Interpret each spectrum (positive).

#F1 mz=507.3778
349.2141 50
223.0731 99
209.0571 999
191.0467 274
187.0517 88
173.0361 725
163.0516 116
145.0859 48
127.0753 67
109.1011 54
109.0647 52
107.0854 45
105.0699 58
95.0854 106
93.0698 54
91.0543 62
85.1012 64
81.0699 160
Fragments with one fitting formula: 127.0753 C7H11O2+, 109.1011 C8H13+, 109.0647 C7H9O+, 105.0699 C8H9+, 95.0854 C7H11+, 93.0698 C7H9+, 91.0543 C7H7+, 85.1012 C6H13+, 81.0699 C6H9+. It comes off at 444 s.

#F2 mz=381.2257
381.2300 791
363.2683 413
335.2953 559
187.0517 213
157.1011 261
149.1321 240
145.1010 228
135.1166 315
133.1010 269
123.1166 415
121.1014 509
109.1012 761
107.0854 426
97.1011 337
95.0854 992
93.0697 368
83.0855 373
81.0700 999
Fragments with one fitting formula: 157.1011 C12H13+, 149.1321 C11H17+, 145.1010 C11H13+, 135.1166 C10H15+, 133.1010 C10H13+, 123.1166 C9H15+, 121.1014 C9H13+, 109.1012 C8H13+, 107.0854 C8H11+, 97.1011 C7H13+, 95.0854 C7H11+, 93.0697 C7H9+, 83.0855 C6H11+, 81.0700 C6H9+. Formula candidates: C21H33O6+, score 0.11. It comes off at 453 s.

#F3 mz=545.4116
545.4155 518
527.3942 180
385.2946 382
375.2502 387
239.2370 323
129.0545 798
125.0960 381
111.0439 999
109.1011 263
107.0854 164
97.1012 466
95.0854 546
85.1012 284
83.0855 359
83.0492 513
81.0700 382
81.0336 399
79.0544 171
Formula candidates: C34H58O3P+, score 0.62. Top candidate: [M+H]+ of C34H57O3P. Under C34H58O3P+: fragments: 109.1011 C8H13+, 107.0854 C8H11+, 97.1012 C7H13+, 95.0854 C7H11+, 85.1012 C6H13+, 83.0855 C6H11+, 81.0700 C6H9+, 79.0544 C6H7+. It comes off at 446 s.

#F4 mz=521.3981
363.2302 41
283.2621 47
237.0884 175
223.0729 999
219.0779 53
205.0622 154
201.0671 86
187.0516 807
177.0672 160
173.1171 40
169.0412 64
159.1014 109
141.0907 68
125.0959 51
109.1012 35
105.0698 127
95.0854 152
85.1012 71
Fragments with one fitting formula: 159.1014 C8H15O3+, 141.0907 C8H13O2+, 125.0959 C8H13O+, 105.0698 C8H9+, 95.0854 C7H11+, 85.1012 C6H13+. It comes off at 452 s.

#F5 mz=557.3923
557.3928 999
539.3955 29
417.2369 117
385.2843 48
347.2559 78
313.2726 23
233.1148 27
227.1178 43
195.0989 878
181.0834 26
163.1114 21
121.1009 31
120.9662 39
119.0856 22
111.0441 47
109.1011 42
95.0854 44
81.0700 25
Best ion formula, uncertain: C31H54N2NaO5+. Confidence 0.51. It comes off at 463 s.
Assigned peaks: 557.3928 C31H54N2NaO5+ (precursor); 417.2369 C21H34N2NaO5+; 385.2843 C24H37N2O2+; 347.2559 C20H36NaO3+; 227.1178 C14H15N2O+; 195.0989 C9H16NaO3+; 111.0441 C6H7O2+; 109.1011 C8H13+; 95.0854 C7H11+

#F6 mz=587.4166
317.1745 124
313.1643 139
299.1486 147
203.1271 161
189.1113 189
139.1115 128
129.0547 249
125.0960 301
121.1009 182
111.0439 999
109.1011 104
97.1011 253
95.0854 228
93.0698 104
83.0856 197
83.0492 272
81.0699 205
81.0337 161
Likely formula C32H58O9 ([M+H]+, ion C32H59O9+). Confidence 0.80. It comes off at 457 s.
Assigned peaks: 317.1745 C19H25O4+; 313.1643 C16H25O6+; 299.1486 C15H23O6+; 203.1271 C10H19O4+; 189.1113 C9H17O4+; 139.1115 C9H15O+; 129.0547 C6H9O3+; 125.0960 C8H13O+; 121.1009 C9H13+; 111.0439 C6H7O2+; 109.1011 C8H13+; 97.1011 C7H13+; 95.0854 C7H11+; 93.0698 C7H9+; 83.0856 C6H11+; 83.0492 C5H7O+; 81.0699 C6H9+; 81.0337 C5H5O+

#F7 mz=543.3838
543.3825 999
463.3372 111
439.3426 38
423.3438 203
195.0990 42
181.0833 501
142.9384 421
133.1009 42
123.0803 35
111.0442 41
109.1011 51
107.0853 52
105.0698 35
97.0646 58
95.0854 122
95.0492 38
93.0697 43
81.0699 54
Fragments with one fitting formula: 133.1009 C10H13+, 123.0803 C8H11O+, 111.0442 C6H7O2+, 109.1011 C8H13+, 107.0853 C8H11+, 105.0698 C8H9+, 97.0646 C6H9O+, 95.0854 C7H11+, 95.0492 C6H7O+, 93.0697 C7H9+, 81.0699 C6H9+. It comes off at 456 s.

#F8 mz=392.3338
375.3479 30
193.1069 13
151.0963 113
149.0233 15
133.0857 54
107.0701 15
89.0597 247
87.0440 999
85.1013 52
Fragments with one fitting formula: 133.0857 C6H13O3+, 89.0597 C4H9O2+, 87.0440 C4H7O2+, 85.1013 C6H13+. Commonly read as 89.0597 (polyethylene glycol unit), though other structures fit. It comes off at 462 s.

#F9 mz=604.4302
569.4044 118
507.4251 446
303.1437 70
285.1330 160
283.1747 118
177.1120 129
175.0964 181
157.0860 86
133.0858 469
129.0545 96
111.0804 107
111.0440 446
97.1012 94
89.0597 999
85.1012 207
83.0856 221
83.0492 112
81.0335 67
Fragments with one fitting formula: 157.0860 C8H13O3+, 133.0858 C6H13O3+, 129.0545 C6H9O3+, 111.0804 C7H11O+, 111.0440 C6H7O2+, 97.1012 C7H13+, 89.0597 C4H9O2+, 85.1012 C6H13+, 83.0856 C6H11+, 83.0492 C5H7O+, 81.0335 C5H5O+. Commonly read as 133.0858 (polyethylene glycol unit), 89.0597 (polyethylene glycol unit), though other structures fit. Formula candidates: C30H64NNaO7P+, score 0.10. It comes off at 468 s.

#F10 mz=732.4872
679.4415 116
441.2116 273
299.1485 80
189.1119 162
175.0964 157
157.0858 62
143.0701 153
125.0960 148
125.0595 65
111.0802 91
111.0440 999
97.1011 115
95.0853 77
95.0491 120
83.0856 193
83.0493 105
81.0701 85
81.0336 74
Likely formula C38H66O12 ([M+NH4]+, ion C38H70NO12+). Confidence 0.77. It comes off at 454 s.
Assigned peaks: 679.4415 C38H63O10+; 299.1485 C15H23O6+; 189.1119 C9H17O4+; 175.0964 C8H15O4+; 157.0858 C8H13O3+; 143.0701 C7H11O3+; 125.0960 C8H13O+; 125.0595 C7H9O2+; 111.0802 C7H11O+; 111.0440 C6H7O2+; 97.1011 C7H13+; 95.0853 C7H11+; 95.0491 C6H7O+; 83.0856 C6H11+; 83.0493 C5H7O+; 81.0701 C6H9+; 81.0336 C5H5O+

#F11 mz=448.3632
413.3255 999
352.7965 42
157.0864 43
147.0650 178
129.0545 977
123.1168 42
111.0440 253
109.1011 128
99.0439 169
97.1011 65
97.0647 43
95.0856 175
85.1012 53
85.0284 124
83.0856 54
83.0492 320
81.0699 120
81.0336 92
[M+NH4]+ of C24H46O6; probably Sorbitan stearate, CCCCCCCCCCCCCCCCCC(=O)OCC(O)C1OCC(O)C1O or a near isomer. Class: Fatty Acyls. Confidence 0.87. It comes off at 446 s.
Assigned peaks: 413.3255 C24H45O5+; 157.0864 C8H13O3+; 147.0650 C6H11O4+; 129.0545 C6H9O3+; 123.1168 C9H15+; 111.0440 C6H7O2+; 109.1011 C8H13+; 99.0439 C5H7O2+; 97.1011 C7H13+; 97.0647 C6H9O+; 95.0856 C7H11+; 85.1012 C6H13+; 85.0284 C4H5O2+; 83.0856 C6H11+; 83.0492 C5H7O+; 81.0699 C6H9+; 81.0336 C5H5O+
Chance of each structure for C24H46O6 [M+NH4]+: Sorbitan stearate, CCCCCCCCCCCCCCCCCC(=O)OCC(O)C1OCC(O)C1O 0.87; CCCCCCCCCCCCCCCCCC(=O)OC(CO)C1OCC(O)C1O 0.05; something else 0.08

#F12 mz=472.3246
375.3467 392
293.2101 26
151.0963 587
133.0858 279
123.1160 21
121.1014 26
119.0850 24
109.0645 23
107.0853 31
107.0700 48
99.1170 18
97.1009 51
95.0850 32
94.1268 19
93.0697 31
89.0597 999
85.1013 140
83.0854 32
Fragments with one fitting formula: 133.0858 C6H13O3+, 97.1009 C7H13+, 89.0597 C4H9O2+, 85.1013 C6H13+. Commonly read as 133.0858 (polyethylene glycol unit), 89.0597 (polyethylene glycol unit), though other structures fit. Formula candidates: C23H47NNaO7+, score 0.14. It comes off at 458 s.

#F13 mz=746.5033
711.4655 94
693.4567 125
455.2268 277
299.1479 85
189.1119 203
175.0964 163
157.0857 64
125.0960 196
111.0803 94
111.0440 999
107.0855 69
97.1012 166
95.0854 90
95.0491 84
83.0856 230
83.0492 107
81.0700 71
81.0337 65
Formula candidates: C39H72NO12+, score 0.53. Under C39H72NO12+: assigned ions: 711.4655 C39H67O11+, 693.4567 C39H65O10+, 299.1479 C15H23O6+, 189.1119 C9H17O4+, 175.0964 C8H15O4+, 157.0857 C8H13O3+, 125.0960 C8H13O+, 111.0803 C7H11O+, 111.0440 C6H7O2+, 107.0855 C8H11+, 97.1012 C7H13+, 95.0854 C7H11+, 95.0491 C6H7O+, 83.0856 C6H11+, 83.0492 C5H7O+, 81.0700 C6H9+, 81.0337 C5H5O+. It comes off at 456 s.

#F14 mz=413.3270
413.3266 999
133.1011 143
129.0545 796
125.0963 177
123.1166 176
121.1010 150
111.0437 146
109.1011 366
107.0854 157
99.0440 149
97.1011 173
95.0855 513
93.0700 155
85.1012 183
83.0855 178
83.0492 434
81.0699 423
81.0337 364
Formula candidates: C24H45O5+, score 0.63. Top candidate: [M+H]+ of C24H44O5. Under C24H45O5+: assigned ions: 133.1011 C10H13+, 129.0545 C6H9O3+, 125.0963 C8H13O+, 123.1166 C9H15+, 121.1010 C9H13+, 111.0437 C6H7O2+, 109.1011 C8H13+, 107.0854 C8H11+, 99.0440 C5H7O2+, 97.1011 C7H13+, 95.0855 C7H11+, 93.0700 C7H9+, 85.1012 C6H13+, 83.0855 C6H11+, 83.0492 C5H7O+, 81.0699 C6H9+, 81.0337 C5H5O+. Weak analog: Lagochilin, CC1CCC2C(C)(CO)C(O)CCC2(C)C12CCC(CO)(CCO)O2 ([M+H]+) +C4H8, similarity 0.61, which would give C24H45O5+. It comes off at 447 s.

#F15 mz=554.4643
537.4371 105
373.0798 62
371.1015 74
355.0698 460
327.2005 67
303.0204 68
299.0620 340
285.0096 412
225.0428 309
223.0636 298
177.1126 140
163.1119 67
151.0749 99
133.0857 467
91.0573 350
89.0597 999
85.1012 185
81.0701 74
[M+NH4]+ of C29H60O8; a weak lead is CCCCCCCCCCCCCCCOCCOCCOCCOCCOCCOCCOCCO or something close to it. It comes off at 456 s.

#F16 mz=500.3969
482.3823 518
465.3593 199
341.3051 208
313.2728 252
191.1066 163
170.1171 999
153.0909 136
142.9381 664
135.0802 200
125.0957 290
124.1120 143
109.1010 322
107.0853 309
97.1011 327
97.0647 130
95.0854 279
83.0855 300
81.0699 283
Mass differences fit H2O + NH3 to 465.3593. Fragments with one fitting formula: 135.0802 C9H11O+, 125.0957 C8H13O+, 124.1120 C8H14N+, 109.1010 C8H13+, 107.0853 C8H11+, 97.1011 C7H13+, 97.0647 C6H9O+, 95.0854 C7H11+, 83.0855 C6H11+, 81.0699 C6H9+. It comes off at 449 s.

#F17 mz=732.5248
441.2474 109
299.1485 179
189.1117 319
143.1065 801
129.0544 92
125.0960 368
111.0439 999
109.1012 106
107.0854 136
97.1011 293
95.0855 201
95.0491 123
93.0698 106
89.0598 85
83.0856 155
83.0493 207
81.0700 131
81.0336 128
Formula candidates: C39H74NO11+, score 0.78. Under C39H74NO11+: peaks explained: 299.1485 C15H23O6+, 189.1117 C9H17O4+, 143.1065 C8H15O2+, 129.0544 C6H9O3+, 125.0960 C8H13O+, 111.0439 C6H7O2+, 109.1012 C8H13+, 107.0854 C8H11+, 97.1011 C7H13+, 95.0855 C7H11+, 95.0491 C6H7O+, 93.0698 C7H9+, 83.0856 C6H11+, 83.0493 C5H7O+, 81.0700 C6H9+, 81.0336 C5H5O+. It comes off at 467 s.

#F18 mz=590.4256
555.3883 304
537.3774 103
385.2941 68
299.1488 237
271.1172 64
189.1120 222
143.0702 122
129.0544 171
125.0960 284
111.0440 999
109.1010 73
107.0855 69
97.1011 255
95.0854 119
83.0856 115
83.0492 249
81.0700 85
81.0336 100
Likely formula C31H56O9 ([M+NH4]+, ion C31H60NO9+). Confidence 0.82. It comes off at 455 s.
Assigned peaks: 555.3883 C31H55O8+; 537.3774 C31H53O7+; 385.2941 C22H41O5+; 299.1488 C15H23O6+; 271.1172 C13H19O6+; 189.1120 C9H17O4+; 143.0702 C7H11O3+; 129.0544 C6H9O3+; 125.0960 C8H13O+; 111.0440 C6H7O2+; 109.1010 C8H13+; 107.0855 C8H11+; 97.1011 C7H13+; 95.0854 C7H11+; 83.0856 C6H11+; 83.0492 C5H7O+; 81.0700 C6H9+; 81.0336 C5H5O+

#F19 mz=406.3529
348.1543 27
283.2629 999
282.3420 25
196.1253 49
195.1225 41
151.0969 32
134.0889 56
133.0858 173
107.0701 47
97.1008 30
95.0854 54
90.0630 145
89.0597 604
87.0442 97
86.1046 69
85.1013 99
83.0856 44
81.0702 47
Composition C22H48NO5+; not identified further. This scan alone may not settle the call. Some main peaks are unassigned, so the spectrum may be mixed. It comes off at 458 s.

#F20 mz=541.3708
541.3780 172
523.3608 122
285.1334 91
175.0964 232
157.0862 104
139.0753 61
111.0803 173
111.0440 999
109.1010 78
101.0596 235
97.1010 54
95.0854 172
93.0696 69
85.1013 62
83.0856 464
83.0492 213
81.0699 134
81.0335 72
Best ion formula, uncertain: C30H53O8+. Another ion of the same compound would help confirm this. Confidence 0.54. It comes off at 443 s.
Assigned peaks: 541.3780 C30H53O8+ (precursor); 523.3608 C30H51O7+; 285.1334 C14H21O6+; 175.0964 C8H15O4+; 157.0862 C8H13O3+; 139.0753 C8H11O2+; 111.0803 C7H11O+; 111.0440 C6H7O2+; 109.1010 C8H13+; 101.0596 C5H9O2+; 97.1010 C7H13+; 95.0854 C7H11+; 93.0696 C7H9+; 85.1013 C6H13+; 83.0856 C6H11+; 83.0492 C5H7O+; 81.0699 C6H9+; 81.0335 C5H5O+

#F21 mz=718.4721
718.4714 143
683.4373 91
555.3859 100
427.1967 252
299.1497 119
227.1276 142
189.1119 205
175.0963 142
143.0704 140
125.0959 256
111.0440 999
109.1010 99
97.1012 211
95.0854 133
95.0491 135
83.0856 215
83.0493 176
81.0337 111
Likely formula C37H64O12 ([M+NH4]+, ion C37H68NO12+). Confidence 0.78. It comes off at 447 s.
Assigned peaks: 718.4714 C37H68NO12+ (precursor); 683.4373 C37H63O11+; 299.1497 C15H23O6+; 227.1276 C12H19O4+; 189.1119 C9H17O4+; 175.0963 C8H15O4+; 143.0704 C7H11O3+; 125.0959 C8H13O+; 111.0440 C6H7O2+; 109.1010 C8H13+; 97.1012 C7H13+; 95.0854 C7H11+; 95.0491 C6H7O+; 83.0856 C6H11+; 83.0493 C5H7O+; 81.0337 C5H5O+

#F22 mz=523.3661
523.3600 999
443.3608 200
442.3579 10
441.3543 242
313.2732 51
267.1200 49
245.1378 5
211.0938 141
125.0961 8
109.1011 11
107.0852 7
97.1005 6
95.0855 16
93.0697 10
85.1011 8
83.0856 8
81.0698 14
Fragments with one fitting formula: 95.0855 C7H11+, 81.0698 C6H9+. It comes off at 463 s.

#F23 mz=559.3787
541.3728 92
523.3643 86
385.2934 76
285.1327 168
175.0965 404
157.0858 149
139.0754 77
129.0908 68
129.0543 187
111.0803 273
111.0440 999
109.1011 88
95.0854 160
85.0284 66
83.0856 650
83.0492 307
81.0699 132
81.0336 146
Fragments with one fitting formula: 157.0858 C8H13O3+, 129.0908 C7H13O2+, 129.0543 C6H9O3+, 111.0803 C7H11O+, 111.0440 C6H7O2+, 109.1011 C8H13+, 95.0854 C7H11+, 85.0284 C4H5O2+, 83.0856 C6H11+, 83.0492 C5H7O+, 81.0699 C6H9+, 81.0336 C5H5O+. It comes off at 444 s.

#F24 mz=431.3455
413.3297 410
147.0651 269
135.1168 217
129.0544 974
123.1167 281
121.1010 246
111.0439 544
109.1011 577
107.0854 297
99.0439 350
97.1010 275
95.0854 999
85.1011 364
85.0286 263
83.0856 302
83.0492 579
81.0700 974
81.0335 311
Fragments with one fitting formula: 147.0651 C6H11O4+, 135.1168 C10H15+, 129.0544 C6H9O3+, 123.1167 C9H15+, 121.1010 C9H13+, 111.0439 C6H7O2+, 109.1011 C8H13+, 107.0854 C8H11+, 99.0439 C5H7O2+, 97.1010 C7H13+, 95.0854 C7H11+, 85.1011 C6H13+, 85.0286 C4H5O2+, 83.0856 C6H11+, 83.0492 C5H7O+, 81.0700 C6H9+, 81.0335 C5H5O+. It comes off at 450 s.

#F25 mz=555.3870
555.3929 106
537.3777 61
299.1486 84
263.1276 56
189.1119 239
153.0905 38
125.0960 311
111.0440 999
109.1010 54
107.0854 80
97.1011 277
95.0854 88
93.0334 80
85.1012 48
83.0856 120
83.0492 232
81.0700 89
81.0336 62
Best ion formula, uncertain: C31H55O8+. Another ion of the same compound would help confirm this. Confidence 0.64. It comes off at 448 s.
Assigned peaks: 555.3929 C31H55O8+ (precursor); 537.3777 C31H53O7+; 299.1486 C15H23O6+; 263.1276 C15H19O4+; 189.1119 C9H17O4+; 125.0960 C8H13O+; 111.0440 C6H7O2+; 109.1010 C8H13+; 107.0854 C8H11+; 97.1011 C7H13+; 95.0854 C7H11+; 93.0334 C6H5O+; 85.1012 C6H13+; 83.0856 C6H11+; 83.0492 C5H7O+; 81.0700 C6H9+; 81.0336 C5H5O+

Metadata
Study organism: Homo sapiens
MS platform: Q Exactive
This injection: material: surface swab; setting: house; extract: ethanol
Dataset: Homechem LCMS data
